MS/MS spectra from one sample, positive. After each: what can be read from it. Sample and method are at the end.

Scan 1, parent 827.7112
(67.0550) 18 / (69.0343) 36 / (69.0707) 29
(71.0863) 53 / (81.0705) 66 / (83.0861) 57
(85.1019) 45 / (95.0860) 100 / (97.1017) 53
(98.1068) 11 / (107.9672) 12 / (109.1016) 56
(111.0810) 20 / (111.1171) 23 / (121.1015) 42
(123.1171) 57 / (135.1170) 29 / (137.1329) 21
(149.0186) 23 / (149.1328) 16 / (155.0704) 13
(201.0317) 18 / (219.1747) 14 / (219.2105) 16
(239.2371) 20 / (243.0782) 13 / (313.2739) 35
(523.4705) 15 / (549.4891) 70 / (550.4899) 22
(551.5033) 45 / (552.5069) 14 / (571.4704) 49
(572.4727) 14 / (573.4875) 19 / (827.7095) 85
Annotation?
Best ion formula, uncertain: C51H96NaO6+. This scan alone may not settle the call. RT = 681 s.
Peak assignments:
- 827.7095 = C51H96NaO6+ precursor
- 571.4704 = C35H64NaO4+
- 523.4705 = C31H64NaO4+
- 313.2739 = C19H37O3+
- 239.2371 = C16H31O+
- 219.1747 = C15H23O+
- 155.0704 = C8H11O3+
- 149.1328 = C11H17+
- 137.1329 = C10H17+
- 135.1170 = C10H15+
- 121.1015 = C9H13+
- 111.1171 = C8H15+
- 111.0810 = C7H11O+
- 109.1016 = C8H13+
- 97.1017 = C7H13+
- 95.0860 = C7H11+
- 85.1019 = C6H13+
- 83.0861 = C6H11+
- 81.0705 = C6H9+
- 71.0863 = C5H11+
- 69.0707 = C5H9+
- 69.0343 = C4H5O+
- 67.0550 = C5H7+

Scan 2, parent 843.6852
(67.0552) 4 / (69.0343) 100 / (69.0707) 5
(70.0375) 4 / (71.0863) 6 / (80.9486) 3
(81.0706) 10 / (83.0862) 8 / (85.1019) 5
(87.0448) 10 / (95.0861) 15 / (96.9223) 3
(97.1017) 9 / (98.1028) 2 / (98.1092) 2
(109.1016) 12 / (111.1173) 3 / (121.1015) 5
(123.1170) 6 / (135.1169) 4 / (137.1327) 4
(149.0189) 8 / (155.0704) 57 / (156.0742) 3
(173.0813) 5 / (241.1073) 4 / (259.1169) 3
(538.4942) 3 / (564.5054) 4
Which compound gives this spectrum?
Best ion formula, uncertain: C51H96KO6+. RT = 682 s.
Peak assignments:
- 173.0813 = C8H13O4+
- 155.0704 = C8H11O3+
- 121.1015 = C9H13+
- 109.1016 = C8H13+
- 97.1017 = C7H13+
- 95.0861 = C7H11+
- 87.0448 = C4H7O2+
- 85.1019 = C6H13+
- 83.0862 = C6H11+
- 81.0706 = C6H9+
- 71.0863 = C5H11+
- 69.0707 = C5H9+
- 69.0343 = C4H5O+

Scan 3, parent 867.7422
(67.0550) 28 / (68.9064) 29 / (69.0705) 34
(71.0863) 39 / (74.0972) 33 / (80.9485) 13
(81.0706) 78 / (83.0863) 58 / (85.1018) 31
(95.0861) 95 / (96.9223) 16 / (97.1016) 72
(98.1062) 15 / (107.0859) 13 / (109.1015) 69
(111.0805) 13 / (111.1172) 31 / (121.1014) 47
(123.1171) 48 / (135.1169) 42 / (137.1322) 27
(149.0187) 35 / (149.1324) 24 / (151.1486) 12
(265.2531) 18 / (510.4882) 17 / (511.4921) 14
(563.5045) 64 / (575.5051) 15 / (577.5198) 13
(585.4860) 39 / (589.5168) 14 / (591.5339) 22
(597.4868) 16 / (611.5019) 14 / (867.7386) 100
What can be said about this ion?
Fragments with one fitting formula: 151.1486 C11H19+, 149.1324 C11H17+, 135.1169 C10H15+, 121.1014 C9H13+, 111.1172 C8H15+, 109.1015 C8H13+, 107.0859 C8H11+, 97.1016 C7H13+, 95.0861 C7H11+, 85.1018 C6H13+, 83.0863 C6H11+, 81.0706 C6H9+, 74.0972 C4H12N+, 71.0863 C5H11+, 69.0705 C5H9+, 67.0550 C5H7+. RT = 684 s

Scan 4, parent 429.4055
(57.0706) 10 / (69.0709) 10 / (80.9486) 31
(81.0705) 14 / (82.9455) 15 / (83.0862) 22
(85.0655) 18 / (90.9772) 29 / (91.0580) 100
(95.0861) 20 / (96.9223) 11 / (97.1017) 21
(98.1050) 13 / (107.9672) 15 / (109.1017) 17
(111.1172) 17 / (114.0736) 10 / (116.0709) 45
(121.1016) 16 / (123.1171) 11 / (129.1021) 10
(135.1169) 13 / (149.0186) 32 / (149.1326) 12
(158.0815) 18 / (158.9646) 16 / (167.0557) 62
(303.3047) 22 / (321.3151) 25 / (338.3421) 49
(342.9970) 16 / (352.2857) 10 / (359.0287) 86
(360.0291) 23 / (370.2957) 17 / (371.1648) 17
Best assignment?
Fragments with one fitting formula: 158.0815 C7H12NO3+, 149.1326 C11H17+, 135.1169 C10H15+, 121.1016 C9H13+, 116.0709 C5H10NO2+, 111.1172 C8H15+, 109.1017 C8H13+, 97.1017 C7H13+, 95.0861 C7H11+, 85.0655 C5H9O+, 83.0862 C6H11+, 81.0705 C6H9+, 57.0706 C4H9+. RT = 686 s

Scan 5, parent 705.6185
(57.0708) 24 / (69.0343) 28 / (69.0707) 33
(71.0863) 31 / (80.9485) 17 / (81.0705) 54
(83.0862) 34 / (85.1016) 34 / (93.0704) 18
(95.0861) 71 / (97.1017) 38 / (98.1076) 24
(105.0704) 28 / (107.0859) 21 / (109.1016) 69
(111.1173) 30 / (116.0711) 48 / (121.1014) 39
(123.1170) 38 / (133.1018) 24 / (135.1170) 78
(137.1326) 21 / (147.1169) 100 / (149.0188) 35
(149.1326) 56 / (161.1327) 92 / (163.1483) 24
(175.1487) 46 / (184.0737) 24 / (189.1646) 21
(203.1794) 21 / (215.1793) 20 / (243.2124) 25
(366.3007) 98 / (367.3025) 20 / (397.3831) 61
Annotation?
Fragments with one fitting formula: 163.1483 C12H19+, 161.1327 C12H17+, 149.1326 C11H17+, 147.1169 C11H15+, 137.1326 C10H17+, 135.1170 C10H15+, 133.1018 C10H13+, 121.1014 C9H13+, 116.0711 C5H10NO2+, 111.1173 C8H15+, 109.1016 C8H13+, 107.0859 C8H11+, 105.0704 C8H9+, 97.1017 C7H13+, 95.0861 C7H11+, 93.0704 C7H9+, 85.1016 C6H13+, 83.0862 C6H11+, 81.0705 C6H9+, 71.0863 C5H11+, 69.0707 C5H9+, 69.0343 C4H5O+. RT = 687 s

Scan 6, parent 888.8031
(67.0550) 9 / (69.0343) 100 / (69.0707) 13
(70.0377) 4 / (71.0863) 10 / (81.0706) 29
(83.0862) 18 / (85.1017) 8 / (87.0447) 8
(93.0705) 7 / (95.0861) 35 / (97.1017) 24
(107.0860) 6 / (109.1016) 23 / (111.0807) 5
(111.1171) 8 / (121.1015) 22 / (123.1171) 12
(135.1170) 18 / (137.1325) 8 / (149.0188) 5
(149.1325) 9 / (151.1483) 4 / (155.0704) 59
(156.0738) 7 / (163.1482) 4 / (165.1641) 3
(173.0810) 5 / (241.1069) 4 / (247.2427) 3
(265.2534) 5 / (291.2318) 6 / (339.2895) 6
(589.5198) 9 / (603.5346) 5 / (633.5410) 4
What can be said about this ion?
Best ion formula, uncertain: C56H106NO6+. This spectrum alone may not be enough to confirm it. RT = 687 s.
Peak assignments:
- 603.5346 = C39H71O4+
- 589.5198 = C38H69O4+
- 339.2895 = C21H39O3+
- 291.2318 = C19H31O2+
- 265.2534 = C18H33O+
- 173.0810 = C8H13O4+
- 163.1482 = C12H19+
- 155.0704 = C8H11O3+
- 151.1483 = C11H19+
- 149.1325 = C11H17+
- 137.1325 = C10H17+
- 135.1170 = C10H15+
- 121.1015 = C9H13+
- 111.1171 = C8H15+
- 111.0807 = C7H11O+
- 109.1016 = C8H13+
- 107.0860 = C8H11+
- 97.1017 = C7H13+
- 95.0861 = C7H11+
- 93.0705 = C7H9+
- 87.0447 = C4H7O2+
- 85.1017 = C6H13+
- 83.0862 = C6H11+
- 81.0706 = C6H9+
- 71.0863 = C5H11+
- 69.0707 = C5H9+
- 69.0343 = C4H5O+
- 67.0550 = C5H7+

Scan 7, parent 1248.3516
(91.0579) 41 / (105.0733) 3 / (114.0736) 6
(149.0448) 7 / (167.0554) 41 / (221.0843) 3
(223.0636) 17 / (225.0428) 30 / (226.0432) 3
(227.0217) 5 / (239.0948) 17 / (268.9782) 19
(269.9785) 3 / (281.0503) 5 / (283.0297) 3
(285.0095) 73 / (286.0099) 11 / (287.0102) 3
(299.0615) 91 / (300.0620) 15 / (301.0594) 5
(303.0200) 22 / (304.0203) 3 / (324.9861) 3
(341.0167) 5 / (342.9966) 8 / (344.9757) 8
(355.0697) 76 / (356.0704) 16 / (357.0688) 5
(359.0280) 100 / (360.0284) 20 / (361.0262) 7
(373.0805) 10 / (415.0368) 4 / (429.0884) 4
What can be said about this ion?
Reads as siloxane background ion. RT = 688 s

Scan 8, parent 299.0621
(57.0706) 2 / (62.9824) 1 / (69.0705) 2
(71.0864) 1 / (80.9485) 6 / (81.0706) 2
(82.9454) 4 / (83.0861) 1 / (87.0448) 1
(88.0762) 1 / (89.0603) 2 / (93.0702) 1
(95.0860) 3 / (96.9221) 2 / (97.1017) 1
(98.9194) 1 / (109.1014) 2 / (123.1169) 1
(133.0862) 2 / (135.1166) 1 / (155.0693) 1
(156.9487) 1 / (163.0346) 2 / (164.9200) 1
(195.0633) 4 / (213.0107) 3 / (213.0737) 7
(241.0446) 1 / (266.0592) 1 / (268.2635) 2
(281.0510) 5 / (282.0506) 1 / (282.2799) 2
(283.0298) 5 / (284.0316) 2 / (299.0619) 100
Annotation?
Fragments with one fitting formula: 97.1017 C7H13+, 95.0860 C7H11+, 93.0702 C7H9+, 89.0603 C4H9O2+, 88.0762 C4H10NO+, 87.0448 C4H7O2+, 83.0861 C6H11+, 81.0706 C6H9+, 71.0864 C5H11+, 69.0705 C5H9+, 57.0706 C4H9+. Often a marker: 89.0603 (polyethylene glycol unit); isomers are possible. RT = 688 s

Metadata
Sample origin: Mus musculus
Acquired on: Q Exactive Plus
Strain: Neuro-2a
Treatment: imidacloprid
Material: cells
Study: Integrated non-targeted lipidomics and metabolomics analyses for fluctuations of neonicotinoids imidacloprid and acetamiprid on Neuro-2a cells
